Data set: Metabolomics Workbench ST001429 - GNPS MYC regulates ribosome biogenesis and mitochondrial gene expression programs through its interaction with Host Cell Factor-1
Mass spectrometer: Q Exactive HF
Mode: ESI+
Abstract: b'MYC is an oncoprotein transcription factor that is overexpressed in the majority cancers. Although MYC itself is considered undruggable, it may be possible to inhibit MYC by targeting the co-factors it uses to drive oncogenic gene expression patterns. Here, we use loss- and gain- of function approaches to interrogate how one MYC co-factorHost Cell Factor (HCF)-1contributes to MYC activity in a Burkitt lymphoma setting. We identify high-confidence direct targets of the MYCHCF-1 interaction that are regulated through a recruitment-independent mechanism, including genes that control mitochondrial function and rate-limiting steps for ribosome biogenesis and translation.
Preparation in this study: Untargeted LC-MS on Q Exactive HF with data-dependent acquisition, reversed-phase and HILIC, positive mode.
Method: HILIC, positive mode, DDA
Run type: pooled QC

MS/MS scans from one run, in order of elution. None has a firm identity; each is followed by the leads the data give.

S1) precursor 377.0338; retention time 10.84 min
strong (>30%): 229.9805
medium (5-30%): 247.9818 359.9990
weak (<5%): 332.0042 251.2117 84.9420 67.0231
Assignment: Likely inorganic or metal-containing ion.

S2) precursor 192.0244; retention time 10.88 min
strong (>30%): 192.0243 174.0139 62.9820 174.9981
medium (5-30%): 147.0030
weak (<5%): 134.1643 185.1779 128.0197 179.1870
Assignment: Losses from the precursor: NH3 to 174.9981, H2O to 174.0139, CH3NO to 147.0030, C5H7NO3 to 62.9820.

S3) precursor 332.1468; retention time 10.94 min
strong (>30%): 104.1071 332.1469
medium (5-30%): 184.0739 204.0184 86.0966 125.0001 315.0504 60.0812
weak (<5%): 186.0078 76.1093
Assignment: Likely formula C11H26NO8P ([M+H]+, ion C11H27NO8P+).
Structure candidates for C11H26NO8P [M+H]+, most likely first: C[N+](C)(C)CCOP(=O)([O-])OCC(O)COCC(O)CO (in silico): 17%; other: 83%
Assigned peaks: 332.1469: C11H27NO8P+ precursor; 184.0739: C5H15NO4P+; 125.0001: C2H6O4P+; 104.1071: C5H14NO+; 86.0966: C5H12N+; 60.0812: C3H10N+

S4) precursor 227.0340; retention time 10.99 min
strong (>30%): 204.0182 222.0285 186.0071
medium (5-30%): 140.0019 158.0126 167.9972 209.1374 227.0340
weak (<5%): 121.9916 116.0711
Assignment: Likely metal adduct ion.

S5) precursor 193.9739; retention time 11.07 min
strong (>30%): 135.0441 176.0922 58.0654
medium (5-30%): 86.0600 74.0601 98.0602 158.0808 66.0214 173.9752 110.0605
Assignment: No confident match or formula.

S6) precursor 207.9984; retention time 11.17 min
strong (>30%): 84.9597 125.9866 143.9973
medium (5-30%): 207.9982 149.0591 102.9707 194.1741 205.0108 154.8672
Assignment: Likely inorganic or metal-containing ion.

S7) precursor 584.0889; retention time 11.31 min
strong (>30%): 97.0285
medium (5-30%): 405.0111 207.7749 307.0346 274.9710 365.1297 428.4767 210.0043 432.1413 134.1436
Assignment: Tentatively Uridine diphosphate glucose, O=c1nc(O)ccn1C1OC(COP(=O)(O)OP(=O)(O)OC2OC(CO)C(O)C(O)C2O)C(O)C1O or a related isomer (C15H24N2O17P2, [M+NH4]+). Likely class: Pyrimidine nucleotides.
Structure candidates for C15H24N2O17P2 [M+NH4]+, most likely first: Uridine diphosphate glucose, O=c1nc(O)ccn1C1OC(COP(=O)(O)OP(=O)(O)OC2OC(CO)C(O)C(O)C2O)C(O)C1O: 57%; other: 43%
Assigned peaks: 405.0111: C12H13N3O9P2+•; 365.1297: C11H25O13+; 307.0346: C7H17O9P2+; 97.0285: C5H5O2+

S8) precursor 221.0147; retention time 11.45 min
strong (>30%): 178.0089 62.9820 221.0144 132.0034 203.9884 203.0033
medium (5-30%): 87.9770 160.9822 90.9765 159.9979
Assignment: Losses from the precursor: NH3 to 203.9884, H2O to 203.0033, HNCO to 178.0089.

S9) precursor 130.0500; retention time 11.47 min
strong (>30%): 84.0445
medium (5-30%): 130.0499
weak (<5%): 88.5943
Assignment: The ion is C5H8NO3+. A better scan would help confirm this.
Assigned peaks: 130.0499: C5H8NO3+ precursor; 84.0445: C4H6NO+

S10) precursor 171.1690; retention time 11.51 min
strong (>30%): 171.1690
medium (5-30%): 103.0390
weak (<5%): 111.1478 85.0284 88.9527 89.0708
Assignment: Losses from the precursor: C2H4O2 to 111.1478.

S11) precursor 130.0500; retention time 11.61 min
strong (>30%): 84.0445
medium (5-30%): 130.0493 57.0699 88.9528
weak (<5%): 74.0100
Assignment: The ion is C5H8NO3+.
Structure candidates, most likely first: glutamic acid, NC(CCC(=O)O)C(=O)O as [M+H-H2O]+: 30%; Pyroglutamic acid, O=C1CCC(C(=O)O)N1 as [M+H]+: 5%; 1-pyrroline-3-hydroxy-5-carboxylic acid, O=C(O)C1CC(O)C=N1 as [M+H]+: 3%; other: 62%
Assigned peaks: 130.0493: C5H8NO3+ precursor; 84.0445: C4H6NO+

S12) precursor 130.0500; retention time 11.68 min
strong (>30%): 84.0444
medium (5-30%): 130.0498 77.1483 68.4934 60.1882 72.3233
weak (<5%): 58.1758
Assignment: Likely formula C5H7NO3 ([M+H]+, ion C5H8NO3+). A better scan would help confirm this.
Structure candidates for C5H7NO3 [M+H]+, most likely first: Pyroglutamic acid, O=C1CCC(C(=O)O)N1: 25%; other: 75%
Assigned peaks: 130.0498: C5H8NO3+ precursor; 84.0444: C4H6NO+

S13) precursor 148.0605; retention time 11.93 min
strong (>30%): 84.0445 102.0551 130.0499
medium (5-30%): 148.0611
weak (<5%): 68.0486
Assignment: [M+H]+ of C5H9NO4, probably glutamic acid, NC(CCC(=O)O)C(=O)O. Likely class: Carboxylic acids and derivatives.
Structure candidates for C5H9NO4 [M+H]+, most likely first: glutamic acid, NC(CCC(=O)O)C(=O)O: 76%; other: 24%
Assigned peaks: 148.0611: C5H10NO4+ precursor; 130.0499: C5H8NO3+; 102.0551: C4H8NO2+; 84.0445: C4H6NO+

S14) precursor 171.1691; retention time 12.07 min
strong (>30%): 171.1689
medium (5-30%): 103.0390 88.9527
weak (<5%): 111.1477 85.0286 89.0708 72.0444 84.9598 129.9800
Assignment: Losses from the precursor: C2H4O2 to 111.1477.

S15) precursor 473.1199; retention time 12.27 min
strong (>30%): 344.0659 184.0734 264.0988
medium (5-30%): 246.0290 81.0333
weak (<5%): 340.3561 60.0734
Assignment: Likely formula C14H26N4O10P2 ([M+H]+, ion C14H27N4O10P2+). Likely class: Organooxygen compounds. A better scan would help confirm this.
Structure candidates for C14H26N4O10P2 [M+H]+, most likely first: C[N+](C)(C)CCOP(=O)(O)OP(=O)([O-])OCC1OC(n2ccc(N)nc2=O)CC1O: 25%; other: 75%
Assigned peaks: 344.0659: C10H20NO8P2+; 184.0734: C5H15NO4P+; 81.0333: C5H5O+

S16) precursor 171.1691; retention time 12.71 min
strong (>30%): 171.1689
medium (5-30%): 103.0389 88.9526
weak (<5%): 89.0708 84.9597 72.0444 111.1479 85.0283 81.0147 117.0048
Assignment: Losses from the precursor: C2H4O2 to 111.1479.

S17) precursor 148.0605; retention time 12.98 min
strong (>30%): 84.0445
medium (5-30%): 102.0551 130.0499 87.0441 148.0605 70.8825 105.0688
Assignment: [M+H]+ of C5H9NO4, probably glutamic acid, NC(CCC(=O)O)C(=O)O. Likely class: Carboxylic acids and derivatives.
Structure candidates for C5H9NO4 [M+H]+, most likely first: glutamic acid, NC(CCC(=O)O)C(=O)O: 75%; other: 25%
Assigned peaks: 148.0605: C5H10NO4+ precursor; 130.0499: C5H8NO3+; 102.0551: C4H8NO2+; 87.0441: C4H7O2+; 84.0445: C4H6NO+

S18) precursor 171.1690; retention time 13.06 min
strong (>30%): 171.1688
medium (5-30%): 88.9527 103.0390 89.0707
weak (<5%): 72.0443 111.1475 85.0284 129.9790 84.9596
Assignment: Losses from the precursor: C2H4O2 to 111.1475.

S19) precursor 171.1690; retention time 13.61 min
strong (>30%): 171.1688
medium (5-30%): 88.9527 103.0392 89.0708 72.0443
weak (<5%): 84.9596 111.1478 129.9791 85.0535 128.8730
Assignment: Losses from the precursor: C2H4O2 to 111.1478.

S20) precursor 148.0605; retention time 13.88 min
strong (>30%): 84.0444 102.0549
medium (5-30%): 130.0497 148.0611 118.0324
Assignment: [M+H]+ of C5H9NO4, probably glutamic acid, NC(CCC(=O)O)C(=O)O. Likely class: Carboxylic acids and derivatives.
Structure candidates for C5H9NO4 [M+H]+, most likely first: glutamic acid, NC(CCC(=O)O)C(=O)O: 76%; other: 24%
Assigned peaks: 148.0611: C5H10NO4+ precursor; 130.0497: C5H8NO3+; 102.0549: C4H8NO2+; 84.0444: C4H6NO+

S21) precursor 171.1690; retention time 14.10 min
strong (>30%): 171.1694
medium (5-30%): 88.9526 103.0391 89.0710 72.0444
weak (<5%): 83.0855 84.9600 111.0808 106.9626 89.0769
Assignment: Unknown.

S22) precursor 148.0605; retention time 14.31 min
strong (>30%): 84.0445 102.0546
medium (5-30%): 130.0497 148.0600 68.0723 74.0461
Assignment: [M+H]+ of C5H9NO4, probably glutamic acid, NC(CCC(=O)O)C(=O)O. Likely class: Carboxylic acids and derivatives.
Structure candidates for C5H9NO4 [M+H]+, most likely first: glutamic acid, NC(CCC(=O)O)C(=O)O: 76%; other: 24%
Assigned peaks: 148.0600: C5H10NO4+ precursor; 130.0497: C5H8NO3+; 102.0546: C4H8NO2+; 84.0445: C4H6NO+

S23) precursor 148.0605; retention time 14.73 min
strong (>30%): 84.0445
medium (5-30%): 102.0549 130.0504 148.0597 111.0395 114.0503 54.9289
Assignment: [M+H]+ of C5H9NO4, probably glutamic acid, NC(CCC(=O)O)C(=O)O. Likely class: Carboxylic acids and derivatives.
Structure candidates for C5H9NO4 [M+H]+, most likely first: glutamic acid, NC(CCC(=O)O)C(=O)O: 75%; other: 25%
Assigned peaks: 148.0597: C5H10NO4+ precursor; 130.0504: C5H8NO3+; 102.0549: C4H8NO2+; 84.0445: C4H6NO+

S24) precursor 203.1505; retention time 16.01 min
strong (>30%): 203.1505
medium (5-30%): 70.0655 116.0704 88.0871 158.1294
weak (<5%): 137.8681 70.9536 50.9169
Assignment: Tentatively Symmetric dimethylarginine, CN=C(NC)NCCCC(N)C(=O)O (C8H18N4O2, [M+H]+). Likely class: Carboxylic acids and derivatives.
Structure candidates for C8H18N4O2 [M+H]+, most likely first: Symmetric dimethylarginine, CN=C(NC)NCCCC(N)C(=O)O: 51%; N,N-dimethylarginine, [H]N=C(NCCCC(N)C(=O)O)N(C)C: 12%; other: 37%
Assigned peaks: 203.1505: C8H19N4O2+ precursor; 158.1294: C7H16N3O+; 116.0704: C5H10NO2+; 88.0871: C3H10N3+; 70.0655: C4H8N+

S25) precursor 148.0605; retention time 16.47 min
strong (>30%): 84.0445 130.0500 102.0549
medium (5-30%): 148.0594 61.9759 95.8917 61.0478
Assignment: [M+H]+ of C5H9NO4; probably glutamic acid, NC(CCC(=O)O)C(=O)O or a near isomer. Likely class: Carboxylic acids and derivatives.
Structure candidates for C5H9NO4 [M+H]+, most likely first: glutamic acid, NC(CCC(=O)O)C(=O)O: 46%; other: 54%
Assigned peaks: 148.0594: C5H10NO4+ precursor; 130.0500: C5H8NO3+; 102.0549: C4H8NO2+; 84.0445: C4H6NO+

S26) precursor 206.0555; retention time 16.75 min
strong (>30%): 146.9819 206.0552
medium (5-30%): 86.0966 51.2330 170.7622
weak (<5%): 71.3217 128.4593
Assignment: Tentatively Phosphocholine, C[N+](C)(C)CCOP(=O)([O-])O (C5H14NO4P, [M+Na]+). Likely class: Organic phosphoric acids and derivatives.
Structure candidates for C5H14NO4P [M+Na]+, most likely first: Phosphocholine, C[N+](C)(C)CCOP(=O)([O-])O: 57%; other: 43%
Assigned peaks: 206.0552: C5H14NNaO4P+ precursor; 146.9819: C2H5NaO4P+; 86.0966: C5H12N+

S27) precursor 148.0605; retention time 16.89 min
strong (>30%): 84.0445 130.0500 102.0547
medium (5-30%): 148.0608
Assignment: [M+H]+ of C5H9NO4; probably glutamic acid, NC(CCC(=O)O)C(=O)O or a near isomer. Likely class: Carboxylic acids and derivatives.
Structure candidates for C5H9NO4 [M+H]+, most likely first: glutamic acid, NC(CCC(=O)O)C(=O)O: 47%; other: 53%
Assigned peaks: 148.0608: C5H10NO4+ precursor; 130.0500: C5H8NO3+; 102.0547: C4H8NO2+; 84.0445: C4H6NO+

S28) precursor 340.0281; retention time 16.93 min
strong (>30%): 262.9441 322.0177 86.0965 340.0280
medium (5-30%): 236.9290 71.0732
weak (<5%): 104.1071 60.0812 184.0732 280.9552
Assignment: Losses from the precursor: H2O to 322.0177. Fragments with one fitting formula: 86.0965 C5H12N+.

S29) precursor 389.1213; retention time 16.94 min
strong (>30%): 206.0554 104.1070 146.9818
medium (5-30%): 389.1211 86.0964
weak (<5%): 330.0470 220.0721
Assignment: [2M+Na]+ of C5H14NO4P, probably Phosphocholine, C[N+](C)(C)CCOP(=O)([O-])O. Likely class: Organic phosphoric acids and derivatives. This ion alone may not settle the call.
Assigned peaks: 389.1211: C10H28N2NaO8P2+ precursor; 206.0554: C5H14NNaO4P+; 104.1070: C5H14NO+ choline; 86.0964: C5H12N+

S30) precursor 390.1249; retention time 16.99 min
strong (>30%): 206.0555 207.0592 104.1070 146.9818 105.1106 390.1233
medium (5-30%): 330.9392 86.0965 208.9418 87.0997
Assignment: Fragments with one fitting formula: 104.1070 C5H14NO+, 86.0965 C5H12N+. Often a marker: 104.1070 (choline); isomers are possible.

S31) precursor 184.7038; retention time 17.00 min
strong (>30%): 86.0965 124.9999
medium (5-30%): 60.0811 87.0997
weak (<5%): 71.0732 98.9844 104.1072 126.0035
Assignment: No confident match or formula.

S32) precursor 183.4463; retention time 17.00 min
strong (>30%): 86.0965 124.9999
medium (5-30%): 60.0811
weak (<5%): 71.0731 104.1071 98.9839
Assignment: No annotation.

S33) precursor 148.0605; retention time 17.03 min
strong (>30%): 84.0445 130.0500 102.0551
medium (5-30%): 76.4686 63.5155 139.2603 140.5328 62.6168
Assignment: [M+H]+ of C5H9NO4; probably glutamic acid, NC(CCC(=O)O)C(=O)O or a near isomer. Likely class: Carboxylic acids and derivatives.
Structure candidates for C5H9NO4 [M+H]+, most likely first: glutamic acid, NC(CCC(=O)O)C(=O)O: 47%; other: 53%
Assigned peaks: 130.0500: C5H8NO3+; 102.0551: C4H8NO2+; 84.0445: C4H6NO+

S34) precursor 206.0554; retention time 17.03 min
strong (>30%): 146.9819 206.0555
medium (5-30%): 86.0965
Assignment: Tentatively Phosphocholine, C[N+](C)(C)CCOP(=O)([O-])O (C5H14NO4P, [M+Na]+). Likely class: Organic phosphoric acids and derivatives.
Structure candidates for C5H14NO4P [M+Na]+, most likely first: Phosphocholine, C[N+](C)(C)CCOP(=O)([O-])O: 57%; other: 43%
Assigned peaks: 206.0555: C5H14NNaO4P+ precursor; 146.9819: C2H5NaO4P+; 86.0965: C5H12N+
